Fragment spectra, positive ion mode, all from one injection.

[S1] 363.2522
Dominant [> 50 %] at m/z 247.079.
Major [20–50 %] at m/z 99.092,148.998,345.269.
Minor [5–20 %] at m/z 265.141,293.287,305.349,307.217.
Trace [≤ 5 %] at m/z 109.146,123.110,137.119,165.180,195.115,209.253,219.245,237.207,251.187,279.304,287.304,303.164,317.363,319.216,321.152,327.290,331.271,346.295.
Composition C22H35O4+; not identified further. A better scan would help confirm this. Much of the strong signal is not assigned to this ion. tR 27.2 min.

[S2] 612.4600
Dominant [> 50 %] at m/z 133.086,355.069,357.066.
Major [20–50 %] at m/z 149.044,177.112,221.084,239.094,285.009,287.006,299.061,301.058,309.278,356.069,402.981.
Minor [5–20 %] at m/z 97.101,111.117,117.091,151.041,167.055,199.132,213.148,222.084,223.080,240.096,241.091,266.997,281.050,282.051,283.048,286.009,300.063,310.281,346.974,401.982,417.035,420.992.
Fragments with one fitting formula: 111.117 C8H15+, 97.101 C7H13+. tR 27.3 min.

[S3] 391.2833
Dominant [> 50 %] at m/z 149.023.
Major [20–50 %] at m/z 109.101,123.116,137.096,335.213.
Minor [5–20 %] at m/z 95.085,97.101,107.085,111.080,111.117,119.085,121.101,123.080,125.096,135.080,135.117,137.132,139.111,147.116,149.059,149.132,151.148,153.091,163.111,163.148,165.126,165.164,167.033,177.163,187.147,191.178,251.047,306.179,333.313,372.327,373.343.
Tentative composition C24H39O4+. tR 27.3 min.
Assigned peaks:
95.085 C7H11+
97.101 C7H13+
107.085 C8H11+
109.101 C8H13+
111.080 C7H11O+
111.117 C8H15+
119.085 C9H11+
121.101 C9H13+
123.080 C8H11O+
123.116 C9H15+
125.096 C8H13O+
135.080 C9H11O+
135.117 C10H15+
137.096 C9H13O+
137.132 C10H17+
139.111 C9H15O+
147.116 C11H15+
149.023 C8H5O3+
149.059 C9H9O2+
149.132 C11H17+
151.148 C11H19+
153.091 C9H13O2+
163.111 C11H15O+
163.148 C12H19+
165.126 C11H17O+
165.164 C12H21+
167.033 C8H7O4+
177.163 C13H21+
187.147 C14H19+
191.178 C14H23+

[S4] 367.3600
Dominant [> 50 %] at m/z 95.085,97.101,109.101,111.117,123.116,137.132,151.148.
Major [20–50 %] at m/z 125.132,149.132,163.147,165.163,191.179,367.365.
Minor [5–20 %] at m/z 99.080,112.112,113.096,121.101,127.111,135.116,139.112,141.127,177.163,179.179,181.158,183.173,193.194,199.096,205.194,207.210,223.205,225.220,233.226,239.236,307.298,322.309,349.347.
Fragments with one fitting formula: 165.163 C12H21+, 163.147 C12H19+, 151.148 C11H19+, 149.132 C11H17+, 137.132 C10H17+, 135.116 C10H15+, 125.132 C9H17+, 123.116 C9H15+, 121.101 C9H13+, 112.112 C7H14N+, 111.117 C8H15+, 109.101 C8H13+, 97.101 C7H13+, 95.085 C7H11+. tR 27.5 min.

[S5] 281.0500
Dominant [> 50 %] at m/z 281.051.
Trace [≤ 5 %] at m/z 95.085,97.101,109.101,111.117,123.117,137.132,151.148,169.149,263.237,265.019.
Unknown. tR 27.6 min.

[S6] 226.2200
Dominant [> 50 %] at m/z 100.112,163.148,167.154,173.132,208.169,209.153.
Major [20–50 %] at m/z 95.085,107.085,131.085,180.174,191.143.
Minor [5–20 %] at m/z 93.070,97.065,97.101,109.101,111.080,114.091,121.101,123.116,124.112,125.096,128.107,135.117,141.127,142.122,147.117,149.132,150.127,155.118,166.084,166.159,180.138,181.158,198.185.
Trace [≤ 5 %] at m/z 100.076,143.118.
No confident match or formula. tR 27.8 min.

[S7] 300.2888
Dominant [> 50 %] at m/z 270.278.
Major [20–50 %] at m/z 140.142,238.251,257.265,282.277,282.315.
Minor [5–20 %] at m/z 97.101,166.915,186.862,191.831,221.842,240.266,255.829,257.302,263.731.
Tentative composition C18H38NO2+. tR 27.9 min.
Assigned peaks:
97.101 C7H13+
140.142 C9H18N+
238.251 C16H32N+ (loss of C2H6O2)
270.278 C17H36NO+ (loss of CH2O)
282.277 C18H36NO+ (loss of H2O)

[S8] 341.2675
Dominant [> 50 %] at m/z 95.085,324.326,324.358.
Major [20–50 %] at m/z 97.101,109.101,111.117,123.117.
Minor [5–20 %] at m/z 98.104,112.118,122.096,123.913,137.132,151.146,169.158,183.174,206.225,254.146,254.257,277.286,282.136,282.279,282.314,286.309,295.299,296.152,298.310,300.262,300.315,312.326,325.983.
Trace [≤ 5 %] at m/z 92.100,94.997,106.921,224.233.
Fragments with one fitting formula: 137.132 C10H17+, 123.117 C9H15+, 122.096 C8H12N+, 111.117 C8H15+, 109.101 C8H13+, 97.101 C7H13+, 95.085 C7H11+. tR 28.0 min.

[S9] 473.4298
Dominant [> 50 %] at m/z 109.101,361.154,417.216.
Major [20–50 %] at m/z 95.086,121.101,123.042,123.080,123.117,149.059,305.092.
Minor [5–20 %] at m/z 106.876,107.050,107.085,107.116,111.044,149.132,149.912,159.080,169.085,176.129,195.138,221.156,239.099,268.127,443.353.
Fragments with one fitting formula: 149.132 C11H17+, 123.117 C9H15+, 121.101 C9H13+, 111.044 C6H7O2+, 109.101 C8H13+, 107.085 C8H11+, 95.086 C7H11+. tR 28.1 min.

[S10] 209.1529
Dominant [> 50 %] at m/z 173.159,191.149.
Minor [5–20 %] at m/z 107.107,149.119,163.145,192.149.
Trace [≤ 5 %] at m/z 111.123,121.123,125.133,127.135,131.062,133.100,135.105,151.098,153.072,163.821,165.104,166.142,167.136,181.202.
Composition C13H21O2+; not identified further. A better scan would help confirm this. Much of the strong signal is not assigned to this ion. tR 28.2 min.

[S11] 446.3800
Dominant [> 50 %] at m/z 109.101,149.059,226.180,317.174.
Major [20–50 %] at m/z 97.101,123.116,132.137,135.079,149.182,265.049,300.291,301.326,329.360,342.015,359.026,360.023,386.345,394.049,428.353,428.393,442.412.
Fragments with one fitting formula: 132.137 C7H18NO+, 123.116 C9H15+, 109.101 C8H13+, 97.101 C7H13+. tR 28.2 min.

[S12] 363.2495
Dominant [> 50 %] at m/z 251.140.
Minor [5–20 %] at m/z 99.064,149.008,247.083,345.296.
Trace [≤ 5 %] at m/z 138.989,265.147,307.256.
Composition C20H36NaO4+; not identified further. A better scan would help confirm this. Much of the strong signal is not assigned to this ion. tR 28.3 min.

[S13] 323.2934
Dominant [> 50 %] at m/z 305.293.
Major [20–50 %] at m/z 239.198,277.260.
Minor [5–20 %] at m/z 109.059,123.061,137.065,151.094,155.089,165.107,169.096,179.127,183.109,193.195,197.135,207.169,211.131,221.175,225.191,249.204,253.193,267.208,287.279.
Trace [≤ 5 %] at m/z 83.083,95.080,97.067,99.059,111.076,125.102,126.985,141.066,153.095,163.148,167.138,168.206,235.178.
Tentative composition C21H39O2+. A better scan would help confirm this. Much of the strong signal is not assigned to this ion. tR 28.4 min.

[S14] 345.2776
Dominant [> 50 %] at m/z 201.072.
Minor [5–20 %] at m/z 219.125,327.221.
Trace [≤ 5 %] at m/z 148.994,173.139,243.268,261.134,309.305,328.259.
Composition C23H37O2+; not identified further. A better scan would help confirm this. Much of the strong signal is not assigned to this ion. tR 28.5 min.

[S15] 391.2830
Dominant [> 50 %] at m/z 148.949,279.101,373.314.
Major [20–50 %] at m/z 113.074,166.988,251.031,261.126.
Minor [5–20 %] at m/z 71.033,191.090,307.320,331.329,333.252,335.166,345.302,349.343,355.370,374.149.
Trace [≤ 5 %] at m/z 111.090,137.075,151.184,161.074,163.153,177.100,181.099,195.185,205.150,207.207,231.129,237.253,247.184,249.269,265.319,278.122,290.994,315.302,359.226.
Tentative composition C24H39O4+. A better scan would help confirm this. Much of the strong signal is not assigned to this ion. tR 28.5 min.

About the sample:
Organism: Homo sapiens
Mass spectrometer: LTQ Orbitrap Velos
Run details: method: lipidomics LC-MS/MS, HSST3 column, positive mode; time: 0 h; treatment: mock infection (control); material: primary lung fibroblasts
Study: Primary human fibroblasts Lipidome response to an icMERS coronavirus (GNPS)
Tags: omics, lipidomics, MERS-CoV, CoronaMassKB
